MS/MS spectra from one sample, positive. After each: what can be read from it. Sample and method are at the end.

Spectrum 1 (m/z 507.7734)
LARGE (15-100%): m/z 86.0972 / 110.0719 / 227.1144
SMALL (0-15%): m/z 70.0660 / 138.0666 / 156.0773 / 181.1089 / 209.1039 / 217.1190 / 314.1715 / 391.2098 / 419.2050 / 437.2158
Fragments with one fitting formula: 110.0719 C5H8N3+, 86.0972 C5H12N+. Commonly read as 110.0719 (histidine immonium), 86.0972 (leucine or isoleucine immonium), though other structures fit. RT 5.3 min.

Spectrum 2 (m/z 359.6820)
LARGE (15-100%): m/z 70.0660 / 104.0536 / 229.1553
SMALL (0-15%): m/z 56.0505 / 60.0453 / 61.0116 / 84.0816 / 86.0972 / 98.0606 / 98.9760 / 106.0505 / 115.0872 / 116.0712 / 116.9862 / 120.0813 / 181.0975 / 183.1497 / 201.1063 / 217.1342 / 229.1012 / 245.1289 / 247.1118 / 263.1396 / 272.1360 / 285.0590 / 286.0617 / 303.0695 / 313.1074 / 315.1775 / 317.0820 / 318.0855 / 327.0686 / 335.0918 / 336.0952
Fragments with one fitting formula: 106.0505 C3H8NO3+, 86.0972 C5H12N+. RT 5.2 min.

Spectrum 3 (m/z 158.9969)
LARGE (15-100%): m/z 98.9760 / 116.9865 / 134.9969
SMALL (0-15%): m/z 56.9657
Likely inorganic or metal-containing ion. Confidence 0.80. RT 5.3 min.

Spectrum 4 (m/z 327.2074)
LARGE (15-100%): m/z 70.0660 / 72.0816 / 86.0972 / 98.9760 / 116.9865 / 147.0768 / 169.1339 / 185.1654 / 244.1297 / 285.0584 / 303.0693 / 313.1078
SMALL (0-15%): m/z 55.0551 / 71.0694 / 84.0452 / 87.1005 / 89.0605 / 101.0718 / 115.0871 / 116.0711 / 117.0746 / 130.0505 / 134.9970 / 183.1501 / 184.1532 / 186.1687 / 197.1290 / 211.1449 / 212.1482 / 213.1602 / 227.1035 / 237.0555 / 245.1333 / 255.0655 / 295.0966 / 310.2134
Fragments with one fitting formula: 169.1339 C9H17N2O+, 116.0711 C5H10NO2+, 115.0871 C5H11N2O+, 86.0972 C5H12N+. Commonly read as 86.0972 (leucine or isoleucine immonium), though other structures fit. RT 5.2 min.

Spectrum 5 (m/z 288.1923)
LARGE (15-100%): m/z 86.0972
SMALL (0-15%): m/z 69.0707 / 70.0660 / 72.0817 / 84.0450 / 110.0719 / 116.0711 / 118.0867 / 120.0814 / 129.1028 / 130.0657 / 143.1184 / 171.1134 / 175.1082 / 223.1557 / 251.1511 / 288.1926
Tentatively Ile-Gly-Val, CCC(C)C(N)C(=O)NCC(=O)NC(C(=O)O)C(C)C or a related isomer (C13H25N3O4, [M+H]+). Confidence 0.55. RT 5.2 min.
Assigned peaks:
  69.0707 C5H9+
  70.0660 C4H8N+
  72.0817 C4H10N+
  86.0972 C5H12N+
  110.0719 C5H8N3+
  116.0711 C5H10NO2+
  118.0867 C5H12NO2+
  120.0814 C8H10N+
  129.1028 C6H13N2O+
  130.0657 C9H8N+
  143.1184 C7H15N2O+
  171.1134 C8H15N2O2+
  175.1082 C7H15N2O3+
  288.1926 precursor
Structure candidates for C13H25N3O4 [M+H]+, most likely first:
  Ile-Gly-Val, CCC(C)C(N)C(=O)NCC(=O)NC(C(=O)O)C(C)C, p=55%
  Leu-Gly-Val, CC(C)CC(N)C(=O)NCC(=O)NC(C(=O)O)C(C)C, p=6%
  other, p=39%

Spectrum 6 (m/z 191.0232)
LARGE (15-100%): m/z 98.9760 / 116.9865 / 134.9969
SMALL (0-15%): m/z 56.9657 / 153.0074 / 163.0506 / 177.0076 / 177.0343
Reads as calcium adduct ion (CaC5H11O5+). Confidence 0.88. RT 5.3 min.

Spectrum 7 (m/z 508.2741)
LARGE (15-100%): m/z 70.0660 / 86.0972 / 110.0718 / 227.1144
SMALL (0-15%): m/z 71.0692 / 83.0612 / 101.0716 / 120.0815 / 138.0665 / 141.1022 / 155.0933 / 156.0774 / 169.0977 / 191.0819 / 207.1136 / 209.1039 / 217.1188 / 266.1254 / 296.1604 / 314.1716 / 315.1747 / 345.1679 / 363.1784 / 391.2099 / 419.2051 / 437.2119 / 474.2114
Ion formula probably C22H39N5NaO7+. This ion alone may not settle the call. Confidence 0.58. RT 5.3 min.
Assigned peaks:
  70.0660 C4H8N+
  86.0972 C5H12N+
  110.0718 C5H8N3+
  141.1022 C7H13N2O+
  209.1039 C9H13N4O2+
  217.1188 C9H17N2O4+
  227.1144 C9H15N4O3+
  314.1716 C14H24N3O5+

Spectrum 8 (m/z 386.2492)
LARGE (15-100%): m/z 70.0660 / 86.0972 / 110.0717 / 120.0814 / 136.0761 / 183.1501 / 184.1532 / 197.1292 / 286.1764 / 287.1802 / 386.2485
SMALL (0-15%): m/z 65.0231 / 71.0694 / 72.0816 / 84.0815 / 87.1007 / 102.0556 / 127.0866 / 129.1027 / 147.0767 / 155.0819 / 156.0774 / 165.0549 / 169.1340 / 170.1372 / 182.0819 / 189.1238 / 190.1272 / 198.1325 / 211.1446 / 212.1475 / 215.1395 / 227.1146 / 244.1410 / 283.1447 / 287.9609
Ion C18H33N4O5+, likely [M+H]+ of C18H32N4O5; structure open. Likely class: Polypeptides. The selected precursor is its M+1 isotope peak. Confidence 0.93. RT 5.2 min.

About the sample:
Organism: Pseudomonas frederiksbergensis
MS platform: Q Exactive
Preparation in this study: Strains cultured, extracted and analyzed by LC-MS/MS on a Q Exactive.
Strain: OS210
Data set: Tiny Earth JGI strains Batch 1
